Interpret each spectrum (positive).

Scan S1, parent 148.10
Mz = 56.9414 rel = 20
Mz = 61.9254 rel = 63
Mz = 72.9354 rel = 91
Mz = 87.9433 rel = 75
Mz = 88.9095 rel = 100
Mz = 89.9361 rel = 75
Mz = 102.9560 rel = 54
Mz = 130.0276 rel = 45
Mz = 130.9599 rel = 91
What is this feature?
Likely inorganic or metal-containing ion. A better scan would help confirm this. (p = 0.78). Eluted at 0.5 min.

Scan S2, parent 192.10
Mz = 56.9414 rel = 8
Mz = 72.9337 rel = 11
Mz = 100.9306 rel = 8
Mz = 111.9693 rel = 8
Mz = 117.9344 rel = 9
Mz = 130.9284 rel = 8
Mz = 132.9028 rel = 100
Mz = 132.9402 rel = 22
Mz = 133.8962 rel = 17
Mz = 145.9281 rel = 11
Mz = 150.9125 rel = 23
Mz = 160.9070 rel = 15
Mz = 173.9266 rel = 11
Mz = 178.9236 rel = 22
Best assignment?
Likely inorganic or metal-containing ion. (p = 0.80). Eluted at 0.5 min.

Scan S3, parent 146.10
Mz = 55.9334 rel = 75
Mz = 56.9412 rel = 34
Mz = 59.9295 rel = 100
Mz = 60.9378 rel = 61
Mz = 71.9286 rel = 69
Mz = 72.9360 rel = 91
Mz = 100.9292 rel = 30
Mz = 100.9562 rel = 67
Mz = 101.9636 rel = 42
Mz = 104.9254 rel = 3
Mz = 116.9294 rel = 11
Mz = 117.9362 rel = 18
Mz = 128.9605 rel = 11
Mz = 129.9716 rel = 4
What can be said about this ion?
Likely inorganic or metal-containing ion. (p = 0.80). Eluted at 0.5 min.

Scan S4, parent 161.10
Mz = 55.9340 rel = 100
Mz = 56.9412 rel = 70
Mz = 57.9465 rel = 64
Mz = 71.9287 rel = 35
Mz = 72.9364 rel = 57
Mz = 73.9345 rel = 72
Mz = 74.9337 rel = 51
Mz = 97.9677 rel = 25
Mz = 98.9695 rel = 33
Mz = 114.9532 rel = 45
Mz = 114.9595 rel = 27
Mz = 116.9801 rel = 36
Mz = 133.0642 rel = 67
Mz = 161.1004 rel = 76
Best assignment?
Likely inorganic or metal-containing ion. A better scan would help confirm this. (p = 0.78). Eluted at 0.5 min.

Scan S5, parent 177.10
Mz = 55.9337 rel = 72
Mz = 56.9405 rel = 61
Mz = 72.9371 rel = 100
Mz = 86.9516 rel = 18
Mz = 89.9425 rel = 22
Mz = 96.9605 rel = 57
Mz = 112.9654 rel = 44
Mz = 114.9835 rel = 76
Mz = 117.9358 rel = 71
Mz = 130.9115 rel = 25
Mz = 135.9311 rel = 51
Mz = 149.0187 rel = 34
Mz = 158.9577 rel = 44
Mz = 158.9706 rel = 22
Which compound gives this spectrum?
Likely inorganic or metal-containing ion. (p = 0.80). Eluted at 0.5 min.

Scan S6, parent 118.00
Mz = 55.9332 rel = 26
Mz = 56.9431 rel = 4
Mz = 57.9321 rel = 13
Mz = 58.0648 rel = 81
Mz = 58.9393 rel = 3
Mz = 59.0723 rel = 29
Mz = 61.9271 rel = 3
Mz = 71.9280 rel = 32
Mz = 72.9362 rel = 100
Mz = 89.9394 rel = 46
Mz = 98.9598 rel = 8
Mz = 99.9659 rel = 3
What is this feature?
Likely inorganic or metal-containing ion. (p = 0.80). Eluted at 0.5 min.

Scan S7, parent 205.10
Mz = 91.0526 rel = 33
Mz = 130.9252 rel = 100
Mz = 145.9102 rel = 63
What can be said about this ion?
Likely inorganic or metal-containing ion. A better scan would help confirm this. (p = 0.78). Eluted at 0.5 min.

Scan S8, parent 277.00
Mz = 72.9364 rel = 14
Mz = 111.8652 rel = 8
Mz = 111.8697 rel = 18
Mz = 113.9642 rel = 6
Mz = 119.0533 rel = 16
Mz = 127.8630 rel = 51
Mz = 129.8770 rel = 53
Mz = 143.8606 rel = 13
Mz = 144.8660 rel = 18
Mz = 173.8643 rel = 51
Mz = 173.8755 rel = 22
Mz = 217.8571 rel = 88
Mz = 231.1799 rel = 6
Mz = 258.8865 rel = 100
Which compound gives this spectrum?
Likely inorganic or metal-containing ion. (p = 0.80). Eluted at 0.5 min.

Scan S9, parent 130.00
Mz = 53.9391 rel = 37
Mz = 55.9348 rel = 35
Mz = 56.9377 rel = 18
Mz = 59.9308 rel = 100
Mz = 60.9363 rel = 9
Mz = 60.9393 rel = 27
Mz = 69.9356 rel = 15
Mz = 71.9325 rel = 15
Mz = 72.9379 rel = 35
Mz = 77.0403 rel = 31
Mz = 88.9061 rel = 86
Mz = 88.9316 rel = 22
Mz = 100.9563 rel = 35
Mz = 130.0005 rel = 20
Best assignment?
Likely inorganic or metal-containing ion. (p = 0.80). Eluted at 0.5 min.

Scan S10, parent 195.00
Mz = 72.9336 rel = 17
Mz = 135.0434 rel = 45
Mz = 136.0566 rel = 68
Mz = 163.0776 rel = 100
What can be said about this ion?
Likely inorganic or metal-containing ion. A better scan would help confirm this. (p = 0.78). Eluted at 0.5 min.

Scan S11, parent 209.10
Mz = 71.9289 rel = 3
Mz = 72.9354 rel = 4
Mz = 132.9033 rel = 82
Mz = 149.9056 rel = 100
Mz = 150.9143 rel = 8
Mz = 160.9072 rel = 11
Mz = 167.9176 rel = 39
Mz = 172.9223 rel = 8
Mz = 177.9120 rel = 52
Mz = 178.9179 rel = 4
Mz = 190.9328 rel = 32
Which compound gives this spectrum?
Likely inorganic or metal-containing ion. (p = 0.80). Eluted at 0.5 min.

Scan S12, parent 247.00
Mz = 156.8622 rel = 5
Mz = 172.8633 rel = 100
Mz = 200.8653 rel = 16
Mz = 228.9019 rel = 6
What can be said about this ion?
Likely inorganic or metal-containing ion. A better scan would help confirm this. (p = 0.78). Eluted at 0.5 min.

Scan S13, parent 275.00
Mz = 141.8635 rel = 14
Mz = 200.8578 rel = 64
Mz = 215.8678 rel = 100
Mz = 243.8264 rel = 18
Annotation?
Likely inorganic or metal-containing ion. A better scan would help confirm this. (p = 0.78). Eluted at 0.5 min.

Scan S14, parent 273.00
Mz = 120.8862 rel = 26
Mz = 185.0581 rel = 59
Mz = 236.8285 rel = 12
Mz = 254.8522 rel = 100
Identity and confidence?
Likely inorganic or metal-containing ion. A better scan would help confirm this. (p = 0.78). Eluted at 0.5 min.

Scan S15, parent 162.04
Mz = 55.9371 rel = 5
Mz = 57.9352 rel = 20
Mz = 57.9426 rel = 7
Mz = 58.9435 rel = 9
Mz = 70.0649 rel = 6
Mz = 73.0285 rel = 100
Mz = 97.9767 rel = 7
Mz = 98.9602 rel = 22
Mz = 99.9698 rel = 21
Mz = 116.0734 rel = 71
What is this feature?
By mass alone: 73.0285 C3H5O2+. Formula: undetermined. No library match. Eluted at 0.5 min.

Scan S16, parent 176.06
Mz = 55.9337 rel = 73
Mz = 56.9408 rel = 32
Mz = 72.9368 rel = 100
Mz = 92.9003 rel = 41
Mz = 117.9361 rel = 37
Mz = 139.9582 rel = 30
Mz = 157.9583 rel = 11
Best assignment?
Likely inorganic or metal-containing ion. (p = 0.80). Eluted at 0.5 min.

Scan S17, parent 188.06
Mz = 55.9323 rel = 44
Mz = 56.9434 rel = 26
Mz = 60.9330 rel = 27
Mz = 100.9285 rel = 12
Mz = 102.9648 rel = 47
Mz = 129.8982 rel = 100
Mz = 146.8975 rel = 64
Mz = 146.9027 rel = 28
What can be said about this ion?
Likely inorganic or metal-containing ion. (p = 0.80). Eluted at 0.5 min.

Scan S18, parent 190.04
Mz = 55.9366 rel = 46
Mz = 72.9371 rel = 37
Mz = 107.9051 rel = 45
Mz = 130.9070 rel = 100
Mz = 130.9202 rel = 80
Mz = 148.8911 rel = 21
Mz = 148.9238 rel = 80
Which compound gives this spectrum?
Likely inorganic or metal-containing ion. A better scan would help confirm this. (p = 0.78). Eluted at 0.5 min.

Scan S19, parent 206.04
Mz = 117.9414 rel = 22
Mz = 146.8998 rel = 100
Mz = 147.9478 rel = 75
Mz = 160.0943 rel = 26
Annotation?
Likely inorganic or metal-containing ion. A better scan would help confirm this. (p = 0.78). Eluted at 0.5 min.

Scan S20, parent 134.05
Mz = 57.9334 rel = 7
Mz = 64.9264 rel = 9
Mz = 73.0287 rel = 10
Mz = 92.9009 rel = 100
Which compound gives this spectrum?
Likely inorganic or metal-containing ion. (p = 0.80) The spectrum may be mixed. Eluted at 0.5 min.

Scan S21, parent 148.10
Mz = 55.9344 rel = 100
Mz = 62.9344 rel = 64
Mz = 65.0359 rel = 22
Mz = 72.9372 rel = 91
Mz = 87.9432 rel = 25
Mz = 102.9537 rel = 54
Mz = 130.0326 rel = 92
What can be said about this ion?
Likely inorganic or metal-containing ion. A better scan would help confirm this. (p = 0.78). Eluted at 0.5 min.

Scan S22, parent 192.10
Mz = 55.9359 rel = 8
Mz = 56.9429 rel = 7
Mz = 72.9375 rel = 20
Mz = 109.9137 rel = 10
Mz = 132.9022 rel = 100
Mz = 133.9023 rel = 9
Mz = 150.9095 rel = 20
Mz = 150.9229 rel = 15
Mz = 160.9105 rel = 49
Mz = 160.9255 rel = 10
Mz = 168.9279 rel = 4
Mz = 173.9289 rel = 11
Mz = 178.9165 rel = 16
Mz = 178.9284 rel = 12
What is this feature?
Likely inorganic or metal-containing ion. (p = 0.80). Eluted at 0.5 min.

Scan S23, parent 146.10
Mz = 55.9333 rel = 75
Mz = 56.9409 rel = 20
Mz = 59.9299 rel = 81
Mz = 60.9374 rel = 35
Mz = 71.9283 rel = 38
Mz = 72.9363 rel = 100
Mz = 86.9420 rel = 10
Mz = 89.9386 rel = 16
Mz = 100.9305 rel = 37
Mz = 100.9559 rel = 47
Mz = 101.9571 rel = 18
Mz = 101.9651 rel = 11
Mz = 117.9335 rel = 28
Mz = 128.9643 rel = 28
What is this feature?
Likely inorganic or metal-containing ion. (p = 0.80). Eluted at 0.5 min.

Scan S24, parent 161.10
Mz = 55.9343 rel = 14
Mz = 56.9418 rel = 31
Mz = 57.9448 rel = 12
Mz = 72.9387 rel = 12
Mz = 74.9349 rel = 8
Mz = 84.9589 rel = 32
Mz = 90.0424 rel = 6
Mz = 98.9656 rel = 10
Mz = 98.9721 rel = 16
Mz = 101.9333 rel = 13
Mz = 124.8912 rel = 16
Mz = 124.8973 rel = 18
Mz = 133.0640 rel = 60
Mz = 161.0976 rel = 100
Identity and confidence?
Likely inorganic or metal-containing ion. (p = 0.80). Eluted at 0.5 min.

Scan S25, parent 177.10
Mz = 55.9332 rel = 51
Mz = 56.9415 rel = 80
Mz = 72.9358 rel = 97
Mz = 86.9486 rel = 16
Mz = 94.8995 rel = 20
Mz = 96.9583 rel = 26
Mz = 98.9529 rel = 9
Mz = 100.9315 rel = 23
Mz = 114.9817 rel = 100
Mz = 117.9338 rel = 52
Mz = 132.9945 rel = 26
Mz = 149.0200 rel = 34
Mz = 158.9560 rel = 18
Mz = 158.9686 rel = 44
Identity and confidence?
Likely inorganic or metal-containing ion. (p = 0.80). Eluted at 0.5 min.

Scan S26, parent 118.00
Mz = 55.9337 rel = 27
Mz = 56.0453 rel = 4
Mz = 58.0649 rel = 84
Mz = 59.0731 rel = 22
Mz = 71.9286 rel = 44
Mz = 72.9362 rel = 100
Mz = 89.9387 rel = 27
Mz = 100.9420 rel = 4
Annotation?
Likely inorganic or metal-containing ion. (p = 0.80). Eluted at 0.5 min.

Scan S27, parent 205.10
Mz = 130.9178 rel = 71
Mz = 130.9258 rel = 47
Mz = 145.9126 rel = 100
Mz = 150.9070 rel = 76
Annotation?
Likely inorganic or metal-containing ion. A better scan would help confirm this. (p = 0.78). Eluted at 0.5 min.

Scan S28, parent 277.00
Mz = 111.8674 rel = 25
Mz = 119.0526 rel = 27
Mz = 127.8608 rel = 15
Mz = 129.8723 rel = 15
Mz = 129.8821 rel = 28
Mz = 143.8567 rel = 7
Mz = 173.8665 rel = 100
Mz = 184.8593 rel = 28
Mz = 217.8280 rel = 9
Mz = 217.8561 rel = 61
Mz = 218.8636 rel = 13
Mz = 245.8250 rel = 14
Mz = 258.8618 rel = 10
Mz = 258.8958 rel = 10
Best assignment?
Likely inorganic or metal-containing ion. (p = 0.80). Eluted at 0.5 min.

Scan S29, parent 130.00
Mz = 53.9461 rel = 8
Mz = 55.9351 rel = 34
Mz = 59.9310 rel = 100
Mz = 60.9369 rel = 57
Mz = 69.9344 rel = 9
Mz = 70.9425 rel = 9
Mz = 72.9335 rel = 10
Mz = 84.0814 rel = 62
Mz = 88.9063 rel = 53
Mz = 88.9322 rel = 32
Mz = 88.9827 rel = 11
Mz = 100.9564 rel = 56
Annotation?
Likely inorganic or metal-containing ion. (p = 0.80). Eluted at 0.5 min.

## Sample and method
Sample origin: Mus musculus
Acquired on: ABI Sciex 5600 TripleTOF
Sample metadata: treatment: none (chow diet); genotype: wild type; material: serum; chromatography: Reversed phase; ACQUITY UPLC BEH C18 (100 x 2.1mm,1.7um)
Project: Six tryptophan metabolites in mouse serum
